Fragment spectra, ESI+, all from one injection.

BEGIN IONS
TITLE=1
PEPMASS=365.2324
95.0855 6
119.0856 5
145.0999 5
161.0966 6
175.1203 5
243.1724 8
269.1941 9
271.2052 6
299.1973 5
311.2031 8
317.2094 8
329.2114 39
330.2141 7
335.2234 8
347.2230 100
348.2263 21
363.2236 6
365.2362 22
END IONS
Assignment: Tentatively Tetrahydrocortisone, CC12CCC(O)CC1CCC1C2C(=O)CC2(C)C1CCC2(O)C(=O)CO (C21H32O5, [M+H]+). Likely class: Steroids and steroid derivatives. (p = 0.58). Elutes at 3.6 min.
Structure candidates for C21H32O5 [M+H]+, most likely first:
Tetrahydrocortisone, CC12CCC(O)CC1CCC1C2C(=O)CC2(C)C1CCC2(O)C(=O)CO, p=0.58
CC12CCC(=O)CC1CCC1C2C(=O)CC2(C)C1CCC2(O)C(O)CO, p=0.03
CC12CCC(=O)CC1CCC1C2CCC2(C)C(O)(C(=O)CO)CCC12O, p=0.03
not listed, p=0.36
Annotated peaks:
95.0855 C7H11+
119.0856 C9H11+
161.0966 C11H13O+
271.2052 C19H27O+ (loss of C2H6O4)
329.2114 C21H29O3+ (loss of 2 H2O)
335.2234 C20H31O4+ (loss of CH2O)
347.2230 C21H31O4+ (loss of H2O)
365.2362 C21H33O5+ precursor

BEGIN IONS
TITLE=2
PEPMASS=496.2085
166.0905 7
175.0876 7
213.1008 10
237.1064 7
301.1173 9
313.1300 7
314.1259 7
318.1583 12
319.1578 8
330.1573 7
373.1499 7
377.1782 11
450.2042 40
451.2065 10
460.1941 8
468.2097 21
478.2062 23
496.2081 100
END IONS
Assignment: Best ion formula, uncertain: C26H30N3O7+. Elutes at 3.6 min.

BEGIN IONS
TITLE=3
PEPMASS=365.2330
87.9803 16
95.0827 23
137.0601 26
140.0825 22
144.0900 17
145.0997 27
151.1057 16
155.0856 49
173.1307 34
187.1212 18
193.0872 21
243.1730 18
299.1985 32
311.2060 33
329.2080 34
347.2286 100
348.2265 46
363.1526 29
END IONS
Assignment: Best ion formula, uncertain: C21H33O5+. Elutes at 3.6 min.

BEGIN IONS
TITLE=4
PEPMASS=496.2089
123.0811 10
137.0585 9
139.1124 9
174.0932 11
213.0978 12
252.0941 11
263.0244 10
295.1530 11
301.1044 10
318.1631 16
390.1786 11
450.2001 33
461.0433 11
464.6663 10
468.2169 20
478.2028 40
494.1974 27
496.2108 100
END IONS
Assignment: Best ion formula, uncertain: C26H30N3O7+. A better scan would help confirm this. Elutes at 3.6 min.

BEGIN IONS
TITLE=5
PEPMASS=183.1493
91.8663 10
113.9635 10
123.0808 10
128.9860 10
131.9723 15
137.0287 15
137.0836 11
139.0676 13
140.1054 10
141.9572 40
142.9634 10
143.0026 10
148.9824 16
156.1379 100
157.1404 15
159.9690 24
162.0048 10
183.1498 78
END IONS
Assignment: Best ion formula, uncertain: C10H19N2O+. Elutes at 3.6 min.

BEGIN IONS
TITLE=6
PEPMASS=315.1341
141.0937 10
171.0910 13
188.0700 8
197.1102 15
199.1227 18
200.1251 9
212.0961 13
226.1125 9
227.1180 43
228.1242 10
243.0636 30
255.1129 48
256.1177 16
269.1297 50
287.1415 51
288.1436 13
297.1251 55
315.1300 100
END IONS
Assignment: Mass differences fit CH2O2 to 269.1297, C2H4O2 to 255.1129. Elutes at 3.6 min.

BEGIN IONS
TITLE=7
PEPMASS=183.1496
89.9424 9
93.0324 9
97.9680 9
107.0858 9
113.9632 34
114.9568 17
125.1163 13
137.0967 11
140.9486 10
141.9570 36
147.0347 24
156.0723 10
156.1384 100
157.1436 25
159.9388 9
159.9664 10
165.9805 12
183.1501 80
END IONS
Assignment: Best ion formula, uncertain: C10H19N2O+. Elutes at 3.7 min.

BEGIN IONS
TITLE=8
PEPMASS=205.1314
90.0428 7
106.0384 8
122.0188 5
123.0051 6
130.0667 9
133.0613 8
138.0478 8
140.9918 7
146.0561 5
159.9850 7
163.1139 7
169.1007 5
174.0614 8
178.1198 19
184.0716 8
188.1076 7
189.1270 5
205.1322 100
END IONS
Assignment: Mass differences fit HCN to 178.1198. Elutes at 3.7 min.

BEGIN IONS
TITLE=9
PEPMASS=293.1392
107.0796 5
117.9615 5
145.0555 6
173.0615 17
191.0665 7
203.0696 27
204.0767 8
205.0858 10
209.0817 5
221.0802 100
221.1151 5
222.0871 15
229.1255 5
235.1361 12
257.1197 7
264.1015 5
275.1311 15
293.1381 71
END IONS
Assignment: Ranked ion formulas (unconfirmed): C16H21O5+ (32% of fragment height). Top candidate: [M+H]+ of C16H20O5. Under C16H21O5+: peaks explained: 221.0802 C12H13O4+, 209.0817 C11H13O4+, 205.0858 C12H13O3+, 203.0696 C12H11O3+. Elutes at 3.7 min.

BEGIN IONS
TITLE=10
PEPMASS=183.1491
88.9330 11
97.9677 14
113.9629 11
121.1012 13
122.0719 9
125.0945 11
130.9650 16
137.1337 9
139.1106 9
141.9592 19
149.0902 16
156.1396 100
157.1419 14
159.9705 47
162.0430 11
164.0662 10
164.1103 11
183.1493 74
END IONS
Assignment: The ion is C10H19N2O+. A better scan would help confirm this. Much of the strong signal is not assigned to this ion. Elutes at 3.7 min.

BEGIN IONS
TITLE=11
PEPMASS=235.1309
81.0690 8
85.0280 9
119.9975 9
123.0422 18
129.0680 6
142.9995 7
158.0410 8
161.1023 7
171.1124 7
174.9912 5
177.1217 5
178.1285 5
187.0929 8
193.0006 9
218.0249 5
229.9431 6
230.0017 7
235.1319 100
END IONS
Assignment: Best ion formula, uncertain: C12H20NaO3+. Another ion of the same compound would help confirm this. Elutes at 3.7 min.

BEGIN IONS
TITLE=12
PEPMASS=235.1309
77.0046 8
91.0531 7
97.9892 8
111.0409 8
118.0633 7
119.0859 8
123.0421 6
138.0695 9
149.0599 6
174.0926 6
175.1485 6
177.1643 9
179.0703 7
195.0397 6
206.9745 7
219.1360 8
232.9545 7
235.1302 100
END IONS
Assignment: Best ion formula, uncertain: C12H20NaO3+. Another ion of the same compound would help confirm this. Elutes at 3.7 min.

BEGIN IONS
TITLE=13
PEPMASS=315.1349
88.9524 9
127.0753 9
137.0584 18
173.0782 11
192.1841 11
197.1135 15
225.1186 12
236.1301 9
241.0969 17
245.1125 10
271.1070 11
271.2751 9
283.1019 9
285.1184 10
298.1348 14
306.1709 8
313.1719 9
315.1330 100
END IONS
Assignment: Best ion formula, uncertain: C17H19N2O4+. A better scan would help confirm this. Elutes at 3.8 min.

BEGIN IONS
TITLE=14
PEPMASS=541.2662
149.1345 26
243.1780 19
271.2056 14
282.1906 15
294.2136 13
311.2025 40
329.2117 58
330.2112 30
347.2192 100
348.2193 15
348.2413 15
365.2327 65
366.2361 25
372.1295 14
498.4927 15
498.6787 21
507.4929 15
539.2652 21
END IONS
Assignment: Best ion formula, uncertain: C27H41O11+. A better scan would help confirm this. Elutes at 3.8 min.

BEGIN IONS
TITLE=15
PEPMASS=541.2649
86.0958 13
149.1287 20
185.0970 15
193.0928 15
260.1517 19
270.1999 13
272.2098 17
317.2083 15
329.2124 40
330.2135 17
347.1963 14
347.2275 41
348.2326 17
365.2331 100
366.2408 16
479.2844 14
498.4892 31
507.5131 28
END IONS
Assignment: Mass differences fit C6H8O6 to 365.2331. By mass alone: 149.1287 C6H17N2O2+. Elutes at 3.8 min.

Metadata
Sample origin: Homo sapiens
MS platform: maXis 4G
Study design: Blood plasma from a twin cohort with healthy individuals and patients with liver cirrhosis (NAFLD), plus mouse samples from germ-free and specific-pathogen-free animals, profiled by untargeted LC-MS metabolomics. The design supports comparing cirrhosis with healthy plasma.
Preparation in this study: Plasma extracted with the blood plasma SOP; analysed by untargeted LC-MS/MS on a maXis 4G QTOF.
Material: blood plasma
Clinical group: healthy
Dataset: Nobel twin study blood plasma
Keywords: blood, serum, twins, NAFLD, Cirrhosis
MassIVE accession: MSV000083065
